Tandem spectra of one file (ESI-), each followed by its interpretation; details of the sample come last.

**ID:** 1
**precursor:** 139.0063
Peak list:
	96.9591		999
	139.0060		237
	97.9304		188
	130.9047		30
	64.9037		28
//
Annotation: Ion formula probably C3H7O4S-. A better scan would help confirm this. It comes off at 629 s. Energy setting: 30.

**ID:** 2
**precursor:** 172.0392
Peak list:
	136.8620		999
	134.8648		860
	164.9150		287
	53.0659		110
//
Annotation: Likely inorganic or metal-containing ion. A better scan would help confirm this. Estimated probability 0.78. The spectrum may be mixed. It comes off at 630 s. Energy setting: 30.

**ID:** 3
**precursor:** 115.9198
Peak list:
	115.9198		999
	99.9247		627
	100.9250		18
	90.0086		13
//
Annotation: Likely inorganic or metal-containing ion. Estimated probability 0.80. It comes off at 631 s. Energy setting: 30.

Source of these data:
MS platform: Thermo Q Exactive Orbitrap
Preparation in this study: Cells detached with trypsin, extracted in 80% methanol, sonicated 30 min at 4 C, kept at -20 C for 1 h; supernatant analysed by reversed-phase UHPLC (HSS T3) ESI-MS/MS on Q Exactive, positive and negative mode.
Run type: pooled QC
Method: negative mode, reversed phase
Sample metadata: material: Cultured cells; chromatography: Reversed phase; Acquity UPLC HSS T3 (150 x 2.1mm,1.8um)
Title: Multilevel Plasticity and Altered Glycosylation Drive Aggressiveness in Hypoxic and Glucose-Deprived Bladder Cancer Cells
